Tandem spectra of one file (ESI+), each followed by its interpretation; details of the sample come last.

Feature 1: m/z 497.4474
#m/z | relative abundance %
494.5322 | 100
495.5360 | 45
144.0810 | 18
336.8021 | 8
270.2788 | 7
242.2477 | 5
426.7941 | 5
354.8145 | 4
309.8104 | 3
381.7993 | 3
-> Composition C33H57N2O+; not identified further. A better scan would help confirm this. Some main peaks are unassigned, so the spectrum may be mixed. Retention time: 11.0 min.

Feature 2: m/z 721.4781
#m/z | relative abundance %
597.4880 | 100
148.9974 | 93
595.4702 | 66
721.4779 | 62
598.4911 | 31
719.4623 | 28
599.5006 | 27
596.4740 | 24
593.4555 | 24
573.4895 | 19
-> [M+Na]+ of C39H71O8P; probably CCC=CCC=CCC=CCCCCCCCC(=O)OC(COC(=O)CCCCCCCCCCCCCCC)COP(=O)(O)OCC or a near isomer. Class: Glycerophospholipids. Retention time: 11.1 min.
Candidates for C39H71O8P [M+Na]+, with the chance of each: CCC=CCC=CCC=CCCCCCCCC(=O)OC(COC(=O)CCCCCCCCCCCCCCC)COP(=O)(O)OCC: 36%; CCCC=CCC=CCCCCCCCC(=O)OC(COC(=O)CCCCCCCC=CCCCCCCCC)COP(=O)(O)OCC: 4%; CCC=CCC=CCC=CCCCCCCCCCC(=O)OC(COC(=O)CCCCCCCCCCCCC)COP(=O)(O)OCC: 3%; not listed: 57%
Fragment ions: 721.4779 = precursor; 599.5006 = C37H68NaO4+; 597.4880 = C37H66NaO4+; 573.4895 = C37H65O4+; 148.9974 = C2H7NaO4P+

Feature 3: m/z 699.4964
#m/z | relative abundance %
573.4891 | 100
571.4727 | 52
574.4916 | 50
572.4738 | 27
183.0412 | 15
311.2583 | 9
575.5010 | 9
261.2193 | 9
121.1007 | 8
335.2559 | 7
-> Tentatively CCC=CCC=CCC=CCCCCCCCC(=O)OC(COC(=O)CCCCCCCCCCCCCCC)COP(=O)(O)OCC or a related isomer (C39H71O8P, [M+H]+). Class: Glycerophospholipids. Retention time: 11.1 min.
Candidates for C39H71O8P [M+H]+, with the chance of each: CCC=CCC=CCC=CCCCCCCCC(=O)OC(COC(=O)CCCCCCCCCCCCCCC)COP(=O)(O)OCC: 64%; CCC=CCC=CCC=CCCCCCCCC(=O)OCC(COP(=O)(O)OCC)OC(=O)CCCCCCCCCCCCCCC (in silico): 4%; not listed: 32%
Fragment ions: 575.5010 = C37H67O4+; 573.4891 = C37H65O4+; 571.4727 = C37H63O4+; 311.2583 = C19H35O3+; 183.0412 = C5H12O5P+; 121.1007 = C9H13+

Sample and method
Source given for the study: food metagenome
Instrument: maXis
Study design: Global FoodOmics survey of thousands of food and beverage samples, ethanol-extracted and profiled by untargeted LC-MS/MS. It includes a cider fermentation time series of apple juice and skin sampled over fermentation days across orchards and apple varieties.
Run details: material: food; extract: ethanol-water; method: C18 reverse phase, positive ESI, maXis Impact HD
Dataset: GFOP - Food - Plate1-26;28
